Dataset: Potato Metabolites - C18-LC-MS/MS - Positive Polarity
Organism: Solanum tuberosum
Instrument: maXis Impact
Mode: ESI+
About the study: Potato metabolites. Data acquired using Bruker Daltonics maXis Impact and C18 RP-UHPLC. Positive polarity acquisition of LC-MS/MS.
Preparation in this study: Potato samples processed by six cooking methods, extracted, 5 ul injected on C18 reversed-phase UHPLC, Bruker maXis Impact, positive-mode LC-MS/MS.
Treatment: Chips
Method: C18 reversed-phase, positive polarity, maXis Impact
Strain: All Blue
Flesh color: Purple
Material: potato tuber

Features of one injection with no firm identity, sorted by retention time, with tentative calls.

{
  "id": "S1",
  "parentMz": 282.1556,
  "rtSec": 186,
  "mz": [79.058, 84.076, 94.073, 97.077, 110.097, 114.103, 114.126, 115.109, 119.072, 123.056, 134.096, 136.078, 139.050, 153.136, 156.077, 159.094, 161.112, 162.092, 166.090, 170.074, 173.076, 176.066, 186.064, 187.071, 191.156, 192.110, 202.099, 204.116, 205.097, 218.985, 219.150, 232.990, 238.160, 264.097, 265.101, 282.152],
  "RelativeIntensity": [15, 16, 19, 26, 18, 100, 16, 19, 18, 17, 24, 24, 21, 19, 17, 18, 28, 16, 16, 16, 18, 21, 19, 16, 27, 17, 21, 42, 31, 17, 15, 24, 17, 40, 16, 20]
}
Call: Low-mass fragments fit 134.096 C9H12N+, 114.126 C7H16N+, 97.077 C5H9N2+. No confident formula. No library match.

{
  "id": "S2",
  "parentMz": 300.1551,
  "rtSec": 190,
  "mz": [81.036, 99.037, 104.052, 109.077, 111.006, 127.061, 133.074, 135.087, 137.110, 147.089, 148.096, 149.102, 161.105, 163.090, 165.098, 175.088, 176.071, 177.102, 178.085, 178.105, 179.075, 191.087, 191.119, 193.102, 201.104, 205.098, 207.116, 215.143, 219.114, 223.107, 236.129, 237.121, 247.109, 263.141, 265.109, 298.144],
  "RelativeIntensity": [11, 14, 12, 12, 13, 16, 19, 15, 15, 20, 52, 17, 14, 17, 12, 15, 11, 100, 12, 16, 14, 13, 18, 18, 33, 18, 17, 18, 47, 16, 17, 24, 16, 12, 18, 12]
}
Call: Low-mass fragments fit 148.096 C6H14NO3+, 109.077 C6H9N2+. Ranked ion formulas (unconfirmed): C13H22N3O5+, score 0.16. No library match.

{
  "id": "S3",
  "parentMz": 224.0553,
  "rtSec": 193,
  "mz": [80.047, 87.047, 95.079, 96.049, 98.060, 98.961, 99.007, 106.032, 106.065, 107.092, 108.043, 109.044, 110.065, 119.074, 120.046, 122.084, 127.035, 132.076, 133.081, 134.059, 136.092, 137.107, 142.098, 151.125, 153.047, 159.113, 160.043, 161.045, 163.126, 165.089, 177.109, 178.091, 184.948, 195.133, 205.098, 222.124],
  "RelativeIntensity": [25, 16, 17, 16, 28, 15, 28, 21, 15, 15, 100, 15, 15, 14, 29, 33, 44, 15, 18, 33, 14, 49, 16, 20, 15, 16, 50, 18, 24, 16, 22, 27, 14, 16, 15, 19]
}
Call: Tentative composition C10H10NO5+. Some main peaks are unassigned, so the spectrum may be mixed.

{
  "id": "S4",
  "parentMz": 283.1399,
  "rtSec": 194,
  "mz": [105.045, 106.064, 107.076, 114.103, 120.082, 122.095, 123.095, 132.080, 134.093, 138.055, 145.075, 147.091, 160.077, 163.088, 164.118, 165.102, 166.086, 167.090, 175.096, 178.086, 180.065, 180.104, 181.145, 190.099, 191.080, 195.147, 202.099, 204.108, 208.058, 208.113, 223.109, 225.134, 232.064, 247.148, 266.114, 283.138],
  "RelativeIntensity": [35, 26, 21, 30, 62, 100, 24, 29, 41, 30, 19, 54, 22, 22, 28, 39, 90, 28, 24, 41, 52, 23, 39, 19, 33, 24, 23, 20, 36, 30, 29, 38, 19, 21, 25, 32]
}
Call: Neutral losses: NH3 to 266.114. Ranked ion formulas (unconfirmed): C12H19N4O4+, score 0.87. The first would be C12H18N4O4 as [M+H]+. Under C12H19N4O4+: fragment formulas: 266.114 C12H16N3O4+, 225.134 C10H17N4O2+, 190.099 C10H12N3O+, 181.145 C9H17N4+, 180.065 C9H10NO3+, 178.086 C10H12NO2+, 166.086 C9H12NO2+, 165.102 C9H13N2O+, 164.118 C9H14N3+, 163.088 C9H11N2O+, 147.091 C9H11N2+, 145.075 C9H9N2+, 138.055 C7H8NO2+, 132.080 C9H10N+, 122.095 C8H12N+, 120.082 C8H10N+, 114.103 C5H12N3+, 105.045 C6H5N2+. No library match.

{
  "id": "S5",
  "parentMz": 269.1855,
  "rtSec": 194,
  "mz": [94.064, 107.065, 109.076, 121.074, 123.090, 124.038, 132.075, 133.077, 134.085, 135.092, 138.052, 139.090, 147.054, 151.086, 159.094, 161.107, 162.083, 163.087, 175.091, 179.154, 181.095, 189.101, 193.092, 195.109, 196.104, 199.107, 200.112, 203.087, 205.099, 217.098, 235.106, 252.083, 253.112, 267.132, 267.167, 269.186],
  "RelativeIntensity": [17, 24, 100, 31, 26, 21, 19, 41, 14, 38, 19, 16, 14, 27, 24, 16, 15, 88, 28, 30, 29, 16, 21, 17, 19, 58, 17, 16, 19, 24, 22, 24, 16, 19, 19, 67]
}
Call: Low-mass fragments fit 109.076 C6H9N2+. Ranked ion formulas (unconfirmed): C14H25N2O3+, score 0.10. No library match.

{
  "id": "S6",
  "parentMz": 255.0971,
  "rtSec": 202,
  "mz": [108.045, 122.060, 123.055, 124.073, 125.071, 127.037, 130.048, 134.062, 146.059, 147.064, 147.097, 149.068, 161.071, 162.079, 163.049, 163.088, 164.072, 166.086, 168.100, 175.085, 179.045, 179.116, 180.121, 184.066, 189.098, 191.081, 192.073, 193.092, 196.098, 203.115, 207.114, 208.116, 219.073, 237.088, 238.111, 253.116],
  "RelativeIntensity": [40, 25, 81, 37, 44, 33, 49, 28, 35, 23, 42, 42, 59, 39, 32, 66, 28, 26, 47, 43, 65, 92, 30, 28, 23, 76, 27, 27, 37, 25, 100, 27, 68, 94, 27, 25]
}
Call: Tentative composition C11H15N2O5+.
Annotated peaks: 108.045: C6H6NO+ loss of C5H9NO4 | 122.060: C7H8NO+ loss of C4H7NO4 | 123.055: C6H7N2O+ loss of C5H8O4 | 125.071: C6H9N2O+ loss of C5H6O4 | 146.059: C9H8NO+ loss of C2H7NO4 | 147.064: C6H11O4+ loss of C5H4N2O | 161.071: C9H9N2O+ loss of C2H6O4 | 162.079: C9H10N2O+• | 163.049: C8H7N2O2+ loss of C3H8O3 | 163.088: C9H11N2O+ loss of C2H4O4 | 166.086: C9H12NO2+ loss of C2H3NO3 | 175.085: C10H11N2O+ loss of CH4O4 | 179.045: C8H7N2O3+ loss of C3H8O2 | 191.081: C10H11N2O2+ loss of CH2O2 + H2O | 237.088: C11H13N2O4+ loss of H2O

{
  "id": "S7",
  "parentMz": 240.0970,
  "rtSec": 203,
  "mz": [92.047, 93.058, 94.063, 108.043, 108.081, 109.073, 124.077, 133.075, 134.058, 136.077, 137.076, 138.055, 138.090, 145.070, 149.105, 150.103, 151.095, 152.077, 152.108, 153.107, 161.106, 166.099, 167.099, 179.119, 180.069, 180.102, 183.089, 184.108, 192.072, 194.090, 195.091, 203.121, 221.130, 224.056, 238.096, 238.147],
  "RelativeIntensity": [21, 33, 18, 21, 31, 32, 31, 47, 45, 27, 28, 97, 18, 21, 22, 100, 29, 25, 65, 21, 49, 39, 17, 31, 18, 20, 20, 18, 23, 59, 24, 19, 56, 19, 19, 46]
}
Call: Ranked ion formulas (unconfirmed): C10H14N3O4+, score 0.53. The first would be C10H13N3O4 as [M+H]+. Under C10H14N3O4+: peaks explained: 184.108 C8H14N3O2+, 152.108 C9H14NO+, 150.103 C8H12N3+, 138.055 C7H8NO2+, 133.075 C8H9N2+, 124.077 C7H10NO+, 108.081 C7H10N+. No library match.

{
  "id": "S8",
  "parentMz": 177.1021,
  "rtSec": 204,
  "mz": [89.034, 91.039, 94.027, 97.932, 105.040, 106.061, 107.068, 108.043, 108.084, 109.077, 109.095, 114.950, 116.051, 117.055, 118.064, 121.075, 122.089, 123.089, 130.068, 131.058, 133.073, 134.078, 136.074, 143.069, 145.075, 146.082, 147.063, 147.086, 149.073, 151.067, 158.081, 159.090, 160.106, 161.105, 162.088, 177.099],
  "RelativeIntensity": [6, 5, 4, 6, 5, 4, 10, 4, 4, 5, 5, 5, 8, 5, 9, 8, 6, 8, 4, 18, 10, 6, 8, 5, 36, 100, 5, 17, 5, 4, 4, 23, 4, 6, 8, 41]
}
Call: Tentative composition C10H13N2O+. May be an in-source fragment. Some main peaks are unassigned, so the spectrum may be mixed.

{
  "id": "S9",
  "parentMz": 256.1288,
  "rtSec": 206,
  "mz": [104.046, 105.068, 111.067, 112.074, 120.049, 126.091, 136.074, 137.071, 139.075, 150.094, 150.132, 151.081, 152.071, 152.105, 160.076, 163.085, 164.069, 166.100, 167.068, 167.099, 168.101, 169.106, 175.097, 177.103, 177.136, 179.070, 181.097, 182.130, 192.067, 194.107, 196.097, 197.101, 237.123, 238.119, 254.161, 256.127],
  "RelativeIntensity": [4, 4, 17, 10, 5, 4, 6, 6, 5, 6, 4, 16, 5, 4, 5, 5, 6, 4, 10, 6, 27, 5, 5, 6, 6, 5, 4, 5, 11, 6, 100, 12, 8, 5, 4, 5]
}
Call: Ranked ion formulas (unconfirmed): C11H18N3O4+, score 0.84. The first would be C11H17N3O4 as [M+H]+. Under C11H18N3O4+: assigned ions: 238.119 C11H16N3O3+, 196.097 C10H14NO3+, 181.097 C9H13N2O2+, 179.070 C10H11O3+, 177.103 C10H13N2O+, 175.097 C8H15O4+, 168.101 C9H14NO2+, 164.069 C9H10NO2+, 163.085 C9H11N2O+, 160.076 C10H10NO+, 152.071 C8H10NO2+, 139.075 C8H11O2+, 137.071 C7H9N2O+, 126.091 C7H12NO+. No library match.

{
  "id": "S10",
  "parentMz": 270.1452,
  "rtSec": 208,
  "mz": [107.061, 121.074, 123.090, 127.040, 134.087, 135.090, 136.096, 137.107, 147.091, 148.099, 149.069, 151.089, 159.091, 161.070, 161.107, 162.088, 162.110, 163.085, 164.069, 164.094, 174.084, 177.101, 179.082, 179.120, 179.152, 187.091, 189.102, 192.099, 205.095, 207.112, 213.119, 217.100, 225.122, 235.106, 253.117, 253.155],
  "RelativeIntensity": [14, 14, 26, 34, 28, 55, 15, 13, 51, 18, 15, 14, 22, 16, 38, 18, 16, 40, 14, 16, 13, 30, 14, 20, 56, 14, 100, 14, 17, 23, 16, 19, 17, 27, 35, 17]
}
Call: Tentative composition C12H20N3O4+.
Annotated peaks: 107.061: C6H7N2+ loss of C6H13NO4 | 123.090: C7H11N2+ loss of C5H9NO4 | 135.090: C8H11N2+ loss of C4H9NO4 | 137.107: C8H13N2+ loss of C4H7NO4 | 147.091: C9H11N2+ loss of C3H9NO4 | 148.099: C9H12N2+• | 159.091: C10H11N2+ loss of C2H9NO4 | 161.070: C9H9N2O+ loss of C3H11NO3 | 161.107: C10H13N2+ loss of C2H7NO4 | 162.088: C5H12N3O3+ loss of C7H8O | 164.069: C9H10NO2+ loss of C3H10N2O2 | 164.094: C9H12N2O+• | 179.082: C9H11N2O2+ loss of C3H9NO2 | 189.102: C11H13N2O+ loss of CH7NO3 | 192.099: C6H14N3O4+ loss of C6H6 | 207.112: C11H15N2O2+ loss of CH5NO2 | 225.122: C11H17N2O3+ loss of CH3NO | 235.106: C12H15N2O3+ loss of H2O + NH3 | 253.117: C12H17N2O4+ loss of NH3

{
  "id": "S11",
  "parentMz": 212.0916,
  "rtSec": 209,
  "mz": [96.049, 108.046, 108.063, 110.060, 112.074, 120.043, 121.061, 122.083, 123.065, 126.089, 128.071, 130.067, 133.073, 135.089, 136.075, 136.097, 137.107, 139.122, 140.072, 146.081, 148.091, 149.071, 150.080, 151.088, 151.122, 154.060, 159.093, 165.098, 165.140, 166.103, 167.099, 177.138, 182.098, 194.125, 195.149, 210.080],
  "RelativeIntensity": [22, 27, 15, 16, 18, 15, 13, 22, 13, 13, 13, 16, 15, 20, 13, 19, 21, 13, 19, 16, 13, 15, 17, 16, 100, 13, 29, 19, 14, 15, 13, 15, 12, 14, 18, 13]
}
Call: Tentative composition C10H14NO4+. Some main peaks are unassigned, so the spectrum may be mixed.

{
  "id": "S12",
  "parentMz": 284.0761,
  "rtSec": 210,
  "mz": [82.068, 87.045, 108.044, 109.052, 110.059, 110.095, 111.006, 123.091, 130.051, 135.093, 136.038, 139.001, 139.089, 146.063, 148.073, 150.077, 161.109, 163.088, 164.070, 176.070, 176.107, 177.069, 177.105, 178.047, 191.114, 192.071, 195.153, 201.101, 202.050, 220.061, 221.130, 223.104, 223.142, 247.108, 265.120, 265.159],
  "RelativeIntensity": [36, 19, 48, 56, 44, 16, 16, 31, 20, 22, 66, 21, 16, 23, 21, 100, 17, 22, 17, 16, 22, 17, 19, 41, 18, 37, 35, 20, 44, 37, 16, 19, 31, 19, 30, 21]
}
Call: Tentative composition C12H14NO7+.

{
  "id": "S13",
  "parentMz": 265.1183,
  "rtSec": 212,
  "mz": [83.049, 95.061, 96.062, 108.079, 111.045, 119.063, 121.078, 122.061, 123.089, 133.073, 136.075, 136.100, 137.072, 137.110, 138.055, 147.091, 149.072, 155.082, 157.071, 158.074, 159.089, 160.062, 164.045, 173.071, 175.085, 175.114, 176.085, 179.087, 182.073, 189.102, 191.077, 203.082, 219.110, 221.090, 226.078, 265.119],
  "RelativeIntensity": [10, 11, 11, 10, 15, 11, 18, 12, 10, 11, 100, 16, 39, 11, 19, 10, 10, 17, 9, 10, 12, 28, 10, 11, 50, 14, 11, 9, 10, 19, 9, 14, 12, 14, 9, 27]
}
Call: C13H17N2O4+; most likely C13H16N2O4 as [M+H]+. No structure assigned.
Annotated peaks: 83.049: C5H7O+ loss of C8H10N2O3 | 95.061: C5H7N2+ loss of C8H10O4 | 111.045: C6H7O2+ loss of C7H10N2O2 | 122.061: C7H8NO+ loss of C6H9NO3 | 136.075: C8H10NO+ loss of C5H7NO3 | 136.100: C8H12N2+• | 138.055: C7H8NO2+ loss of C6H9NO2 | 147.091: C9H11N2+ loss of C4H6O4 | 155.082: C7H11N2O2+ loss of C6H6O2 | 160.062: C9H8N2O+• | 173.071: C10H9N2O+ loss of C3H8O3 | 175.085: C10H11N2O+ loss of C3H6O3 | 189.102: C11H13N2O+ loss of C2H4O3 | 203.082: C11H11N2O2+ loss of C2H6O2 | 221.090: C11H13N2O3+ loss of C2H4O | 265.119: C13H17N2O4+ (precursor)

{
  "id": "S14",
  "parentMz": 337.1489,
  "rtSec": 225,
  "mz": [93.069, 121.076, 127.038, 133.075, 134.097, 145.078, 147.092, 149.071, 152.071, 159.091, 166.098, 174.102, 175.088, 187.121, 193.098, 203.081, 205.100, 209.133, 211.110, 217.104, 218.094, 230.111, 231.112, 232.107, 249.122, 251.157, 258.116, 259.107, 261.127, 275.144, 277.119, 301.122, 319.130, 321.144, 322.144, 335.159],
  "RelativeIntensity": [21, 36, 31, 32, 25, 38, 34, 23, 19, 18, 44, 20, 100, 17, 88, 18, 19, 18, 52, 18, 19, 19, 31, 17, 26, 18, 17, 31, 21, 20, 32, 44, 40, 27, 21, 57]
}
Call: Low-mass fragments fit 152.071 C8H10NO2+, 134.097 C9H12N+, 121.076 C7H9N2+. No confident formula. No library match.

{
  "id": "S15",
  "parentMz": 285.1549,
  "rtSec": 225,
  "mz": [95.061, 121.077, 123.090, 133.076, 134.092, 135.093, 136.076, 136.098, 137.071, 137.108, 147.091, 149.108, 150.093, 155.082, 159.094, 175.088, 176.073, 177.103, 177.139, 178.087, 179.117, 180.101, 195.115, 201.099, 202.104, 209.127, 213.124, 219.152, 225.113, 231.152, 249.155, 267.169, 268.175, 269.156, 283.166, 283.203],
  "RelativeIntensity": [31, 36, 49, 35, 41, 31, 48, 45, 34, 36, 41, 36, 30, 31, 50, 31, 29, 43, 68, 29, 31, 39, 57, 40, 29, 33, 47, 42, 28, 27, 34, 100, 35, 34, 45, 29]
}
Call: Low-mass fragments fit 137.108 C8H13N2+, 136.076 C8H10NO+, 133.076 C8H9N2+, 95.061 C5H7N2+. No confident formula. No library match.

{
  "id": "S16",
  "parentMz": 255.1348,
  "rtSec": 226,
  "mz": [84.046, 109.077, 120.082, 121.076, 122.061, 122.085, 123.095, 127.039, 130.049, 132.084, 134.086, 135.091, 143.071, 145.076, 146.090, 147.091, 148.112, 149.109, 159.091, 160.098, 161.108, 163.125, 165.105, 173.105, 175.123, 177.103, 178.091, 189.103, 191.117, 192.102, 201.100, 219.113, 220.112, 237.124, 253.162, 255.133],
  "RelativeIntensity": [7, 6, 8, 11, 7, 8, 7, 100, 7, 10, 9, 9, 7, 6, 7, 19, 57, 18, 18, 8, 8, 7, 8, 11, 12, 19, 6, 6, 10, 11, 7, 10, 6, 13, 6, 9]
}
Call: C12H19N2O4+; most likely C12H18N2O4 as [M+H]+. No structure assigned. A better scan would help confirm this.
Annotated peaks: 84.046: C4H6NO+ loss of C8H13NO3 | 109.077: C6H9N2+ loss of C6H10O4 | 120.082: C8H10N+ loss of C4H9NO4 | 121.076: C7H9N2+ loss of C5H10O4 | 122.061: C7H8NO+ loss of C5H11NO3 | 127.039: C6H7O3+ loss of C6H12N2O | 130.049: C5H8NO3+ loss of C7H11NO | 135.091: C8H11N2+ loss of C4H8O4 | 143.071: C7H11O3+ loss of C5H8N2O | 145.076: C9H9N2+ loss of C3H10O4 | 147.091: C9H11N2+ loss of C3H8O4 | 148.112: C10H14N+ loss of C2H5NO4 | 159.091: C10H11N2+ loss of C2H8O4 | 160.098: C7H14NO3+ loss of C5H5NO | 161.108: C10H13N2+ loss of C2H6O4 | 175.123: C11H15N2+ loss of CH4O4 | 177.103: C10H13N2O+ loss of C2H6O3 | 189.103: C11H13N2O+ loss of CH6O3 | 191.117: C11H15N2O+ loss of CH2O2 + H2O | 192.102: C11H14NO2+ loss of CH5NO2 | 219.113: C12H15N2O2+ loss of 2 H2O | 237.124: C12H17N2O3+ loss of H2O | 255.133: C12H19N2O4+ (precursor)
